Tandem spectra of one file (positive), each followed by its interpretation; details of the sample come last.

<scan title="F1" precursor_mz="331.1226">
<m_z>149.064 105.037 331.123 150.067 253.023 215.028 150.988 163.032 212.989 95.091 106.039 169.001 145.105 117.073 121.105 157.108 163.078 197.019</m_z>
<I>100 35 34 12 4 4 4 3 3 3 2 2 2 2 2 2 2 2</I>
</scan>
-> Ranked ion formulas (unconfirmed): C16H19N4O2S+, score 0.46. Retention time: 4.8 min.

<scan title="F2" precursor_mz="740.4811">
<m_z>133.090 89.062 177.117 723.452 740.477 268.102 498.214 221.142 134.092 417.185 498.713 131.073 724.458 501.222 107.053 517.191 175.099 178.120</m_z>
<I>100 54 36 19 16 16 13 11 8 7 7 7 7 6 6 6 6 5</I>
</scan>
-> Precursor loses NH3 to 723.452. Retention time: 3.6 min.

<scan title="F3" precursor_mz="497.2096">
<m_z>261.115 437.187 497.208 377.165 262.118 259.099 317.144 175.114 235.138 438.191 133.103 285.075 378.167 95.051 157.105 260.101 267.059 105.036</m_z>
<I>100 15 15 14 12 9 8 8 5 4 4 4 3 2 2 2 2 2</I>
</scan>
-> Precursor loses C2H4O2 to 437.187. Ranked ion formulas (unconfirmed): C27H33N2O5S+, score 0.09. Retention time: 4.9 min.

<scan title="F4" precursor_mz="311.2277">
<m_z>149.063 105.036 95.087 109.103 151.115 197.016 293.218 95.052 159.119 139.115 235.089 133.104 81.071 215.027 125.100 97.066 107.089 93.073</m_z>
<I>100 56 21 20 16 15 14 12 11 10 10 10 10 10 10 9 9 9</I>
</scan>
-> Precursor loses H2O to 293.218. Fragments with one fitting formula: 109.103 C8H13+, 95.087 C7H11+, 81.071 C6H9+. Retention time: 4.9 min.

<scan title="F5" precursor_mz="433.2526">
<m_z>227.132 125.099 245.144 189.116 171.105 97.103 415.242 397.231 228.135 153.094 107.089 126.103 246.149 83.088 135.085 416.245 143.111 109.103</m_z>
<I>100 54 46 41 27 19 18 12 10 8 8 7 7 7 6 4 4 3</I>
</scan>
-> Precursor loses H2O to 415.242, 2 H2O to 397.231. Fragments with one fitting formula: 97.103 C7H13+. Retention time: 4.9 min.

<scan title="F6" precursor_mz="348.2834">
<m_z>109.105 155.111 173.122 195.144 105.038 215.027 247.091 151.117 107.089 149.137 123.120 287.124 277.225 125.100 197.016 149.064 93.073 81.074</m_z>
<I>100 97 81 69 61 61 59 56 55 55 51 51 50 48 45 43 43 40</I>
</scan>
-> No confident match or formula. Retention time: 4.7 min.

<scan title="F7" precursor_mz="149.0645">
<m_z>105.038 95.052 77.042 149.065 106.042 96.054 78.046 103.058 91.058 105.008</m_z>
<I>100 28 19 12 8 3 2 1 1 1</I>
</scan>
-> Ranked ion formulas (unconfirmed): C6H13O2S+, score 0.23. Retention time: 4.0 min.

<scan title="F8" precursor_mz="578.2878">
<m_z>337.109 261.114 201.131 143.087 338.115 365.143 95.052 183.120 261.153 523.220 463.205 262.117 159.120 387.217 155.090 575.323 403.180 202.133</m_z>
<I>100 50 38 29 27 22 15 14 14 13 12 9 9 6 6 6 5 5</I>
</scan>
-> Tentative composition C26H44NO13+. A better scan would help confirm this. Some main peaks are unassigned, so the spectrum may be mixed. Retention time: 5.1 min.

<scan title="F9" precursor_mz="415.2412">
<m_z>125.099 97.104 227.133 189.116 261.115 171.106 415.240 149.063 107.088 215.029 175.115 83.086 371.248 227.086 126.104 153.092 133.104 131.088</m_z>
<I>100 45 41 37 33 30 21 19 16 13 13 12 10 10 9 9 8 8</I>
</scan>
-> Precursor loses CO2 to 371.248. Fragments with one fitting formula: 83.086 C6H11+. Retention time: 4.9 min.

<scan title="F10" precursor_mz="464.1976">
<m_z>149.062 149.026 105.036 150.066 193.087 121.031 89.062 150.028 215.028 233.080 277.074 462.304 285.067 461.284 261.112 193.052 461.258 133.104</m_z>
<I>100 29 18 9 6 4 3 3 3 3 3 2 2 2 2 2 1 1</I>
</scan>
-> Tentative composition C23H30NO9+. A better scan would help confirm this. Some main peaks are unassigned, so the spectrum may be mixed. Retention time: 5.2 min.

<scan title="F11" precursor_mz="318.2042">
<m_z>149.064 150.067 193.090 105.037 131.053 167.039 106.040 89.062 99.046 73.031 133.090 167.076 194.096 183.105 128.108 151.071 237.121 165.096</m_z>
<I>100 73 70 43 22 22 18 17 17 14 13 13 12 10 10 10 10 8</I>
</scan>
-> Ion formula C19H28NO3+; adduct and structure open. A better scan would help confirm this. Some main peaks are unassigned, so the spectrum may be mixed. Retention time: 3.5 min.

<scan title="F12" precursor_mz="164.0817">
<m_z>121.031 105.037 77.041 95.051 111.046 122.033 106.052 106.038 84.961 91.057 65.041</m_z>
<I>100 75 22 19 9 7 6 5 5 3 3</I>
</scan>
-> Tentative composition C8H10N3O+. Some main peaks are unassigned, so the spectrum may be mixed. Retention time: 5.1 min.

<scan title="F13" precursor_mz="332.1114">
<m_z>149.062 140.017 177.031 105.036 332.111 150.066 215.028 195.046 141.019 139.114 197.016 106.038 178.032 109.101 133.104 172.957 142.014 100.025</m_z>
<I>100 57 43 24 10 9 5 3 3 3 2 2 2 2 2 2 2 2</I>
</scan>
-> Ranked ion formulas (unconfirmed): C11H23N3NaO3S2+, score 0.20. Retention time: 5.0 min.

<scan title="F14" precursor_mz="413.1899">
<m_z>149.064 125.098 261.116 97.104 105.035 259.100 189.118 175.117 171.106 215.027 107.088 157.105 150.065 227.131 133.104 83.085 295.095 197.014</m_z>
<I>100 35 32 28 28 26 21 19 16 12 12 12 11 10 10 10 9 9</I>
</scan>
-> Fragments with one fitting formula: 125.098 C8H13O+, 83.085 C6H11+. Retention time: 4.8 min.

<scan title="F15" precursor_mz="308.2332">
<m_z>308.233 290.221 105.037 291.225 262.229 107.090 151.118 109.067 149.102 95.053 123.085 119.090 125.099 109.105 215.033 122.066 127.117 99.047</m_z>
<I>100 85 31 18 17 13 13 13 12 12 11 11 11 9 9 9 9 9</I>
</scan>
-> Precursor loses H2O to 290.221, CH2O2 to 262.229. Retention time: 4.3 min.

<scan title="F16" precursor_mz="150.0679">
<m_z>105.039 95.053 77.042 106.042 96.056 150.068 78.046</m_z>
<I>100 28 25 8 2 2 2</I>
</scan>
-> Ranked ion formulas (unconfirmed): C4H12N3OS+, score 0.09. Retention time: 3.7 min.

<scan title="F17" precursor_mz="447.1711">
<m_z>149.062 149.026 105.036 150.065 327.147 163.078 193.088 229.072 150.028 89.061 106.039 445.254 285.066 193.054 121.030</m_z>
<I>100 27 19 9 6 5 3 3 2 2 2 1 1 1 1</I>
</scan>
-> Tentative composition C23H27O9+. Another ion of the same compound would help confirm this. Some main peaks are unassigned, so the spectrum may be mixed. Retention time: 5.1 min.

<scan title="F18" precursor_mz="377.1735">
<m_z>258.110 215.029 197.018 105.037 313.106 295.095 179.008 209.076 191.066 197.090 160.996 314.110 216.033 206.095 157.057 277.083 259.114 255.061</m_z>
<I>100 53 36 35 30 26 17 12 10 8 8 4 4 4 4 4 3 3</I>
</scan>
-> Tentative composition C19H30KO5+. Another ion of the same compound would help confirm this. Some main peaks are unassigned, so the spectrum may be mixed. Retention time: 4.6 min.

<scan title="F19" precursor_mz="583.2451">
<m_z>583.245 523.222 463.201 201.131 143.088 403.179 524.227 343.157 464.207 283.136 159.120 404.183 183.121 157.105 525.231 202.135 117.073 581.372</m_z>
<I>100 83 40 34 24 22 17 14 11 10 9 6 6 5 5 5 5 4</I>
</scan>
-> Tentative composition C28H39O13+. A better scan would help confirm this. Estimated probability 0.70. Retention time: 5.1 min.
Annotated peaks: 283.136 = C18H19O3+; 463.201 = C24H31O9+; 523.222 = C26H35O11+; 583.245 = C28H39O13+ (precursor)

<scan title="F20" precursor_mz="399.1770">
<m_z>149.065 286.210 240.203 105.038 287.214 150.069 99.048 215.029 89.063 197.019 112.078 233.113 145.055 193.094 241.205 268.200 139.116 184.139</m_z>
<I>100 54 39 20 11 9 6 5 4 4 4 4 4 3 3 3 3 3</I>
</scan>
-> Tentative composition C23H27O6+. A better scan would help confirm this. Some main peaks are unassigned, so the spectrum may be mixed. Retention time: 4.5 min.

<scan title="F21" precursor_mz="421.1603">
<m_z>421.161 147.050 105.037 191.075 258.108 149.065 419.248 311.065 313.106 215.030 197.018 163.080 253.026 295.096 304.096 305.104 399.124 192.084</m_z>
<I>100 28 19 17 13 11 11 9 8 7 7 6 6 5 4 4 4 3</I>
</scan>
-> Tentative composition C23H26NaO6+. Another ion of the same compound would help confirm this. Retention time: 4.5 min.

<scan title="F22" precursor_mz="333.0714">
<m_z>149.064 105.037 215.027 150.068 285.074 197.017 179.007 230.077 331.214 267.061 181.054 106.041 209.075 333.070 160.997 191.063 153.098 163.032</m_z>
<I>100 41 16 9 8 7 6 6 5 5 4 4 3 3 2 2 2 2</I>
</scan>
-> Ranked ion formulas (unconfirmed): C16H17N2O2S2+, score 0.10. Retention time: 3.9 min.

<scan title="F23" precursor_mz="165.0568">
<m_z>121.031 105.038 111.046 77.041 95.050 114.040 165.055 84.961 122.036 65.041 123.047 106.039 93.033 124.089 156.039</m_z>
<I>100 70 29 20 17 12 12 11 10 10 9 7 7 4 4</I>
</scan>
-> Ion formula C9H9O3+; adduct and structure open. Some main peaks are unassigned, so the spectrum may be mixed. Retention time: 5.2 min.

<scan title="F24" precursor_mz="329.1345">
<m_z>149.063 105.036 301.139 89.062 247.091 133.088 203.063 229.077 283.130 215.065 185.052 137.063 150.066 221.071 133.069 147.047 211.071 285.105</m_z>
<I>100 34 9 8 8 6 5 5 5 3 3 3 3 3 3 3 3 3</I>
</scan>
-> Tentative composition C19H21O5+. A better scan would help confirm this. Some main peaks are unassigned, so the spectrum may be mixed. Retention time: 3.4 min.

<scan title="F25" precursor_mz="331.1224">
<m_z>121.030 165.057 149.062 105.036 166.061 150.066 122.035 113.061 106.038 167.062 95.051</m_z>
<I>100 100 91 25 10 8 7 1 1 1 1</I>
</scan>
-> Ranked ion formulas (unconfirmed): C16H19N4O2S+, score 0.51. If right, neutral C16H18N4O2S, [M+H]+. Retention time: 5.2 min.

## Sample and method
Source: Homo sapiens
Acquired on: maXis
Study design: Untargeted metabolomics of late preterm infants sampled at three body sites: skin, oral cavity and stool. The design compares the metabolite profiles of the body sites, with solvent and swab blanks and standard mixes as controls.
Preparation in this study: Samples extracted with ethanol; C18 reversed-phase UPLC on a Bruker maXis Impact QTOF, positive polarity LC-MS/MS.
Sample: method: C18 RP-UPLC maXis Impact positive mode; material: oral cavity swab; clinical group: healthy late preterm infant
Tags: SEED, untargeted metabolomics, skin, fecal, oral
